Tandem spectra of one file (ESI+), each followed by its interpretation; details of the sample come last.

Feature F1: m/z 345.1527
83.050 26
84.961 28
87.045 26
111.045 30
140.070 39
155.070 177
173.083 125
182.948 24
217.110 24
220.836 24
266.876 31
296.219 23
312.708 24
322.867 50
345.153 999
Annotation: Tentative composition C16H25O8+. This ion alone may not settle the call. It comes off at 1.5 min.

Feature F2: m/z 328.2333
87.045 103 C4H7O2+
89.060 916 C4H9O2+
90.064 71
90.083 58
103.040 130 C4H7O3+
105.146 63
117.041 55
133.086 820
177.115 270
224.823 72
283.175 999 C12H27O7+ (loss of C2H7N)
284.181 190
306.893 89
328.238 101 precursor
Annotation: Tentative composition C14H34NO7+. Class: Organooxygen compounds. It comes off at 1.5 min.

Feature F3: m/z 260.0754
83.050 126 C5H7O+ (loss of C4H4N5NaO2)
84.961 61
89.061 32
111.044 174 C6H7O2+ (loss of C3H4N5NaO)
114.091 242
127.077 78
129.056 75 C6H9O3+ (loss of C3H2N5Na)
149.023 106
155.070 999
158.119 58
173.081 272
174.064 105
200.043 156 C8H7N3NaO2+ (loss of CH4N2O)
217.073 96
217.110 67
237.912 75
243.049 155 C9H8N4NaO3+ (loss of NH3)
244.076 155
260.076 346 precursor
Annotation: Likely formula C9H11N5O3 ([M+Na]+, ion C9H11N5NaO3+). A better scan would help confirm this. It comes off at 1.5 min.

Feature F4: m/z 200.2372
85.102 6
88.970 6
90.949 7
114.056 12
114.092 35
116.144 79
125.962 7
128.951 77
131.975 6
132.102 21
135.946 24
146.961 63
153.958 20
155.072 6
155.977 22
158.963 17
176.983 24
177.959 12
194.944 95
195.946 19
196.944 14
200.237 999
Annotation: Tentative composition C13H30N+. A better scan would help confirm this. It comes off at 1.5 min.

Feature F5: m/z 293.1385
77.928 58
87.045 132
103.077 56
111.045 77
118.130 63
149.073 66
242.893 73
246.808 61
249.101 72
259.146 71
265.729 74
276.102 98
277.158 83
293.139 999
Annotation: Tentative composition C15H18N4NaO+. This ion alone may not settle the call. It comes off at 1.5 min.

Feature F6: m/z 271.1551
84.961 32
108.070 68
123.092 999 C7H11N2+ (loss of C8H8N2O)
124.095 80
149.071 57 C8H9N2O+ (loss of C7H10N2)
156.175 41
192.914 36
Annotation: Tentative composition C15H19N4O+. It comes off at 1.6 min.
Chance of each structure for C15H18N4O [M+H]+: 1,3-bis(5-amino-2-methylphenyl)urea, Cc1ccc(N)cc1NC(=O)Nc1cc(N)ccc1C 23%; 1,3-bis(3-amino-4-methylphenyl)urea, Cc1ccc(NC(=O)Nc2ccc(C)c(N)c2)cc1N 7%; something else 70%

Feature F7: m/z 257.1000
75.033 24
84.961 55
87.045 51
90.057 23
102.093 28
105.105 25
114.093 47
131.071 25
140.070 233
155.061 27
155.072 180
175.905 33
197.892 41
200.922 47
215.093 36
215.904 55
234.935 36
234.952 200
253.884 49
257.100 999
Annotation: Tentative composition C10H18NaO6+. This ion alone may not settle the call. It comes off at 1.6 min.

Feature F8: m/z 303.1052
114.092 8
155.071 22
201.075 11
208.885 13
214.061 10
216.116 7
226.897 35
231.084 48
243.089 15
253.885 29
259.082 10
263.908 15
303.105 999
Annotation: Tentative composition C11H20NaO8+. It comes off at 1.6 min.

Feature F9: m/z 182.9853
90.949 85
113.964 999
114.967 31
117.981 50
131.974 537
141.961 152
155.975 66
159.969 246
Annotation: Likely inorganic or metal-containing ion. It comes off at 1.6 min.

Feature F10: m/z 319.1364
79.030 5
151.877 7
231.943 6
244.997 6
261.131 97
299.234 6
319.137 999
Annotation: Tentative composition C12H24NaO8+. It comes off at 1.6 min.

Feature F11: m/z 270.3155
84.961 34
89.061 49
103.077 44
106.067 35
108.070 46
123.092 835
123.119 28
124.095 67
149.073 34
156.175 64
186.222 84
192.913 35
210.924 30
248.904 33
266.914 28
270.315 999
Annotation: Tentative composition C18H40N+. A better scan would help confirm this. It comes off at 1.6 min.

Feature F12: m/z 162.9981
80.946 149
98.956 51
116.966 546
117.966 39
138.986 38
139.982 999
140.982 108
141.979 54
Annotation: Likely inorganic or metal-containing ion. It comes off at 1.6 min.

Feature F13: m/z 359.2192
123.092 999 C7H11N2+
124.097 63
149.061 64 C9H9O2+
149.073 240 C8H9N2O+
166.100 102
167.118 107 C9H15N2O+ (loss of C9H12N4O)
192.079 35
271.159 67
314.161 341 C16H20N5O2+ (loss of C2H7N)
315.170 61
Annotation: Tentative composition C18H27N6O2+. It comes off at 1.7 min.

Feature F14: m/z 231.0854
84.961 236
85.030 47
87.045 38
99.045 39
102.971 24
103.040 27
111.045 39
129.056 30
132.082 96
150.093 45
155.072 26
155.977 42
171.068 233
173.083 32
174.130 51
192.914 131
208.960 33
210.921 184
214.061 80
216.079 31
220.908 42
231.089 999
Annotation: Mass differences fit NH3 to 214.061. Fragments with one fitting formula: 87.045 C4H7O2+, 85.030 C4H5O2+. It comes off at 1.7 min.

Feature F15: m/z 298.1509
87.045 479 C4H7O2+
89.060 747 C4H9O2+
103.039 999 C4H7O3+ (loss of C7H17NO5)
103.076 770 C5H11O2+ (loss of C6H13NO6)
104.080 73
107.072 117 C4H11O3+ (loss of C7H13NO5)
117.056 230 C5H9O3+ (loss of C6H15NO5)
123.092 673
131.035 78 C5H7O4+ (loss of C6H17NO4)
133.088 493
135.067 86 C5H11O4+ (loss of C6H13NO4)
147.067 256 C6H11O4+ (loss of C5H13NO4)
147.103 120 C7H15O3+ (loss of C4H9NO5)
149.073 719
150.076 92
151.089 221
175.063 83
177.114 93 C8H17O4+ (loss of C3H7NO4)
193.100 72
235.121 86 C10H19O6+ (loss of CH5NO2)
253.165 453
263.113 671 C11H19O7+ (loss of H2O + NH3)
Annotation: Tentative composition C11H24NO8+. This ion alone may not settle the call. It comes off at 1.7 min.

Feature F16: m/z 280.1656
84.961 63
87.046 94 C4H7O2+ (loss of C10H15N3O)
88.076 999 C4H10NO+ (loss of C10H12N2O2)
89.060 285
90.092 51 C4H12NO+ (loss of C10H10N2O2)
103.039 139 C4H7O3+ (loss of C10H15N3)
107.072 237 C4H11O3+ (loss of C10H11N3)
117.056 30
133.088 33
147.056 53 C8H7N2O+ (loss of C6H15NO2)
149.024 111 C8H5O3+ (loss of C6H17N3)
149.073 85 C8H9N2O+ (loss of C6H13NO2)
173.082 46
175.052 91
175.087 241 C10H11N2O+ (loss of C4H11NO2)
193.097 851 C10H13N2O2+ (loss of C4H9NO)
194.101 115
219.076 686
220.083 33
237.087 330
280.165 190 precursor
Annotation: Tentative composition C14H22N3O3+. It comes off at 1.7 min.

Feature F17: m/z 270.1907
84.960 107
89.060 774 C4H9O2+ (loss of C7H19NO4)
103.076 999 C5H11O2+ (loss of C6H17NO4)
104.080 56
123.092 395
123.118 102 C9H15+ (loss of C2H13NO6)
133.086 508
134.090 30
140.145 31
147.104 285 C7H15O3+ (loss of C4H13NO3)
156.175 156 C10H22N+ (loss of CH6O6)
177.115 89
186.222 178
192.914 107
210.924 86
220.909 32
248.905 68
253.165 574 C11H25O6+ (loss of NH3)
254.172 84
Annotation: Likely 2,5,8,11,14-Pentaoxahexadecan-16-ol, COCCOCCOCCOCCOCCO (C11H24O6, [M+NH4]+). It comes off at 1.7 min.
Chance of each structure for C11H24O6 [M+NH4]+: 2,5,8,11,14-Pentaoxahexadecan-16-ol, COCCOCCOCCOCCOCCO 77%; something else 23%

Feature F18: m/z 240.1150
89.060 42
114.092 269 C6H12NO+ (loss of C7H7Cl)
125.015 999 C7H6Cl+ (loss of C6H13NO)
126.019 81
127.013 213
194.944 51
217.959 42
240.115 607 precursor
Annotation: Tentative composition C13H19ClNO+. It comes off at 1.7 min.

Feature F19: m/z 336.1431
145.075 15
188.082 14 C10H10N3O+ (loss of C6H9N2NaO)
214.059 106 C9H9N3NaO2+ (loss of C7H10N2)
215.063 5
222.057 5 C14H8NO2+ (loss of C2H11N4Na)
293.142 5
319.116 34 C16H16N4NaO2+ (loss of NH3)
320.123 6
336.143 999 precursor
Annotation: Likely formula C16H19N5O2 ([M+Na]+, ion C16H19N5NaO2+). It comes off at 1.7 min.

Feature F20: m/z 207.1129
89.061 125
103.076 232 C5H11O2+ (loss of C6H4N2)
107.051 98 C7H7O+ (loss of C4H8N2O)
123.093 220 C7H11N2+ (loss of C4H4O2)
124.076 220 C7H10NO+ (loss of C4H5NO)
135.056 81 C7H7N2O+ (loss of C4H8O)
137.073 125 C7H9N2O+ (loss of C4H6O)
148.039 220 C8H6NO2+ (loss of C3H9N)
149.061 390 C9H9O2+ (loss of C2H6N2)
149.073 315 C8H9N2O+ (loss of C3H6O)
165.066 897 C8H9N2O2+ (loss of C3H6)
165.102 645 C9H13N2O+ (loss of C2H2O)
174.987 103
184.970 414
185.928 248
189.066 169
189.102 679 C11H13N2O+ (loss of H2O)
191.048 159
191.082 213 C10H11N2O2+ (loss of CH4)
192.080 402
203.938 999
207.113 832 precursor
Annotation: Likely formula C11H14N2O2 ([M+H]+, ion C11H15N2O2+). It comes off at 1.8 min.

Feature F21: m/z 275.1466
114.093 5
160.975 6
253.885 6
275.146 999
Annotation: Ion formula C11H24NaO6+; adduct and structure open. This ion alone may not settle the call. It comes off at 1.8 min.

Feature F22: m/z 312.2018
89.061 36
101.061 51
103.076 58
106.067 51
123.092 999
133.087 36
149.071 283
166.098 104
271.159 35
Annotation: Tentative composition C13H30NO7+. This spectrum alone may not be enough to confirm it. Much of the strong signal is not assigned to this ion. It comes off at 1.8 min.

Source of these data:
Organism: Homo sapiens
Mass spectrometer: Q Exactive
Preparation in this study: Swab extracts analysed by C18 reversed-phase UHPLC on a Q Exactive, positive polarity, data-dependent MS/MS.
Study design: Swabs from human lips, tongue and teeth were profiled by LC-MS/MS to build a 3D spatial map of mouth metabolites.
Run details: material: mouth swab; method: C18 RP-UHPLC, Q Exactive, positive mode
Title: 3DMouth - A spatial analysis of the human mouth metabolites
